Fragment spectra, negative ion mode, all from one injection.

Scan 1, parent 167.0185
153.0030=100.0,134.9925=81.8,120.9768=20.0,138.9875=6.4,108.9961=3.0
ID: Losses from the precursor: CH4O to 134.9925, C2H6O to 120.9768. No confident formula. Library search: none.

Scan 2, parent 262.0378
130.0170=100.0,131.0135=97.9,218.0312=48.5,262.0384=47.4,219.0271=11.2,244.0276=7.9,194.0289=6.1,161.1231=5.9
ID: Reads as metal adduct ion.

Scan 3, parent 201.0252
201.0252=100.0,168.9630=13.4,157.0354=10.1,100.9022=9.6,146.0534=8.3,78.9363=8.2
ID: Reads as inorganic or metal-containing ion.

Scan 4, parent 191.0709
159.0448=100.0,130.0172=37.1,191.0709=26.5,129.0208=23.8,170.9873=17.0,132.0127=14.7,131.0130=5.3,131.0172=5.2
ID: C11H11O3-; most likely C11H12O3 as [M-H]-. No structure assigned.
Annotated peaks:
159.0448: C10H7O2- (loss of CH4O)
191.0709: C11H11O3- (precursor)
Structure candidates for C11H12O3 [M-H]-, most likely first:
8-hydroxy-4-methoxy-3,4-dihydro-2H-naphthalen-1-one, COC1CCC(=O)c2c(O)cccc21 (0.12)
methyl 3-(4-methylphenyl)-3-oxopropanoate, COC(=O)CC(=O)c1ccc(C)cc1 (0.05)
5-hydroxy-4-methoxy-3,4-dihydro-2H-naphthalen-1-one, COC1CCC(=O)c2cccc(O)c21 (0.03)
other (0.80)

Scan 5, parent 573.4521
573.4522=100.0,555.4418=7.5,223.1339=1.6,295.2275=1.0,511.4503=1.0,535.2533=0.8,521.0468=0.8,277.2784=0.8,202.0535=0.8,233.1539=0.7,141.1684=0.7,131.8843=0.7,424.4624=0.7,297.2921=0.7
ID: Best ion formula, uncertain: C36H61O5-.
Annotated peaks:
223.1339: C13H19O3-
233.1539: C15H21O2-
295.2275: C18H31O3-
511.4503: C35H59O2- (loss of CH2O3)
555.4418: C36H59O4- (loss of H2O)
573.4522: C36H61O5- (precursor)
Structure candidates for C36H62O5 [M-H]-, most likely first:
CCCCCCCCOC1=C(C)C(C)C(O)C=C1CCC(C)CCCC(C)(O)CCCC(C)=CCC=C(C)C(=O)O (0.07)
CCC=CCCC(O)CC=CCCCCCCCC(=O)OC(CC=CCCCCCCCC(=O)O)CCC=CCC (0.06)
other (0.87)

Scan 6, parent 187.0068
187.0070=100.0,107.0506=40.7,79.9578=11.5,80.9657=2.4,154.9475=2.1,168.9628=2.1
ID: [M-H]- of C7H8O4S, probably p-Cresol sulfate, Cc1ccc(OS(=O)(=O)O)cc1. Likely class: Organic sulfuric acids and derivatives.
Annotated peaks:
80.9657: HO3S- (loss of C7H6O)
107.0506: C7H7O- from *Oc1ccc(C)cc1
187.0070: C7H7O4S- (precursor)
Structure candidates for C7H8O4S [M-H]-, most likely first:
p-Cresol sulfate, Cc1ccc(OS(=O)(=O)O)cc1 (0.73)
o-cresol sulfate, Cc1ccccc1OS(=O)(=O)O (0.05)
other (0.22)

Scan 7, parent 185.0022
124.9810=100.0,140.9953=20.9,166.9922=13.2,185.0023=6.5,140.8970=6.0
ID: Losses from the precursor: H2O to 166.9922, C2H4O2 to 124.9810. Tentative formulas, best first: C6H5N2O3S-, score 0.82. Top candidate: [M-H]- of C6H6N2O3S. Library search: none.

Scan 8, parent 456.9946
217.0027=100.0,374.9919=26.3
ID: Reads as metal adduct ion.

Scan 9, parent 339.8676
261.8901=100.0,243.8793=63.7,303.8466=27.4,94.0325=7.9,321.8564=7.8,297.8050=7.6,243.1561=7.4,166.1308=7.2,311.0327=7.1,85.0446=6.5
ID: Reads as inorganic or metal-containing ion.

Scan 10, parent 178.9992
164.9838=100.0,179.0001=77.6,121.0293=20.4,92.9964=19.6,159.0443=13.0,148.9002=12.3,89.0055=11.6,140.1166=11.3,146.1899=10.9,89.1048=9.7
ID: Tentative formulas, best first: C9H7S2-, score 0.09. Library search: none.

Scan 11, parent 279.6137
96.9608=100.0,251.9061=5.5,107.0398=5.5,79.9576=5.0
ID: Reads as inorganic or metal-containing ion.

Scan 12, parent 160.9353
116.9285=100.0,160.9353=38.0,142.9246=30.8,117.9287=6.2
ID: Reads as inorganic or metal-containing ion.

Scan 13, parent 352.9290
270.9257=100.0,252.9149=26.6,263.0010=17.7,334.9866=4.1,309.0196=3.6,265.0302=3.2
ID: Reads as inorganic or metal-containing ion.

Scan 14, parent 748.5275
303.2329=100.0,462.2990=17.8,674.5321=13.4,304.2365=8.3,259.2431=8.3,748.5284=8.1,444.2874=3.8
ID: No confident formula. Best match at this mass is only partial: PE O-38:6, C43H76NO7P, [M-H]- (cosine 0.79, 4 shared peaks).

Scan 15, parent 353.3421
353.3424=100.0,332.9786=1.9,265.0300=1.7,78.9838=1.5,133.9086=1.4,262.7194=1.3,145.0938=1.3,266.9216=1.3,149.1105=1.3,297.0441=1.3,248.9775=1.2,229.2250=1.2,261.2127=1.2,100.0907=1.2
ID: Best ion formula, uncertain: C23H45O2-.

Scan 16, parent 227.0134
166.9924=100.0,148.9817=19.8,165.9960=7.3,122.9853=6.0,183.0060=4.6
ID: Losses from the precursor: C2H4O2 to 166.9924. Tentative formulas, best first: C8H7N2O4S-, score 0.88. Top candidate: [M-H]- of C8H8N2O4S. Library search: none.

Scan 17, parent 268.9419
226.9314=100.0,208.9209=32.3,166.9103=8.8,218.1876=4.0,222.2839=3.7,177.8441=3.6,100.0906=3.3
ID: Best ion formula, uncertain: C4H9Cl3N2O3P-.

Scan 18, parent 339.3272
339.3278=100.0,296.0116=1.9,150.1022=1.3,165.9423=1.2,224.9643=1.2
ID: Best ion formula, uncertain: C22H43O2-.

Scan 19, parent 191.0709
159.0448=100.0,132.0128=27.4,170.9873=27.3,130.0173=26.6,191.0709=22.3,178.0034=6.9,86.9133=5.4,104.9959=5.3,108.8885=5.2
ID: C11H11O3-; most likely C11H12O3 as [M-H]-. No structure assigned.
Annotated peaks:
159.0448: C10H7O2- (loss of CH4O)
191.0709: C11H11O3- (precursor)
Structure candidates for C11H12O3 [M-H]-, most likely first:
8-hydroxy-4-methoxy-3,4-dihydro-2H-naphthalen-1-one, COC1CCC(=O)c2c(O)cccc21 (0.12)
methyl 3-(4-methylphenyl)-3-oxopropanoate, COC(=O)CC(=O)c1ccc(C)cc1 (0.05)
5-hydroxy-4-methoxy-3,4-dihydro-2H-naphthalen-1-one, COC1CCC(=O)c2cccc(O)c21 (0.03)
other (0.80)

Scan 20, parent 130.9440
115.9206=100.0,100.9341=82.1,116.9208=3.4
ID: Reads as inorganic or metal-containing ion.

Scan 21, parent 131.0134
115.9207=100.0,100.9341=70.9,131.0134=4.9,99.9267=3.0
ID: Reads as inorganic or metal-containing ion.

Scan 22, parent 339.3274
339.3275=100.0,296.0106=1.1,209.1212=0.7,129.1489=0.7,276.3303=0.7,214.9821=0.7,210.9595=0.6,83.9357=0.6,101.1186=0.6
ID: Best ion formula, uncertain: C22H43O2-.

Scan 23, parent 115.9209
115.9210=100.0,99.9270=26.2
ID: Reads as inorganic or metal-containing ion.

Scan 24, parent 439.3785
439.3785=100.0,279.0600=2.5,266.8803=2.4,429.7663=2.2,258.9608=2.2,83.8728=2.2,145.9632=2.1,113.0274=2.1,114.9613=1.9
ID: Best ion formula, uncertain: C27H51O4-.

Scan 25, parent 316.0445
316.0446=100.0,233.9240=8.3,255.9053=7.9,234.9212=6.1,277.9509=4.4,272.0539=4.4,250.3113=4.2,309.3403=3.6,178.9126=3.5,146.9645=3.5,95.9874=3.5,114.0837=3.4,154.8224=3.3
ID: Reads as inorganic or metal-containing ion.

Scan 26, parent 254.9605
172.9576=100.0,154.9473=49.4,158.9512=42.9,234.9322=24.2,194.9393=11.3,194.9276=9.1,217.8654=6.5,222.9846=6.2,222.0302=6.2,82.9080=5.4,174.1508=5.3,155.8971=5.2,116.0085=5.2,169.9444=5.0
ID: Reads as inorganic or metal-containing ion.

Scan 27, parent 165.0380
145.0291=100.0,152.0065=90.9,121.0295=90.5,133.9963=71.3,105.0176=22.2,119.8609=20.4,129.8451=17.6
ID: Losses from the precursor: CH5N to 133.9963, C2H4O2 to 105.0176. No confident formula. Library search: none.

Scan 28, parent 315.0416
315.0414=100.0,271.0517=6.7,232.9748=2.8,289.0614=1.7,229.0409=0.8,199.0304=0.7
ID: Losses from the precursor: CO2 to 271.0517, C3H2O3 to 229.0409. Tentative formulas, best first: C10H11N4O6S-, score 0.09. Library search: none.

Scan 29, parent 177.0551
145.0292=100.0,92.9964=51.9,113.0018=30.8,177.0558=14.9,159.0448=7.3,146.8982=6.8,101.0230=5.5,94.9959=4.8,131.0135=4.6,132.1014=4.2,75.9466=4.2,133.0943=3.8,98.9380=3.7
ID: C10H9O3-; most likely C10H10O3 as [M-H]-. No structure assigned.
Annotated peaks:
145.0292: C9H5O2- (loss of CH4O)
159.0448: C10H7O2- (loss of H2O)
177.0558: C10H9O3- (precursor)
Structure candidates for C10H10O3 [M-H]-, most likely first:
Methyl 4-hydroxycinnamate, COC(=O)C=Cc1ccc(O)cc1 (0.07)
Morelin, COC(=O)C=Cc1ccccc1O (0.03)
2,8-dihydroxy-3,4-dihydro-2H-naphthalen-1-one, O=C1c2c(O)cccc2CCC1O (in silico) (0.03)
other (0.87)
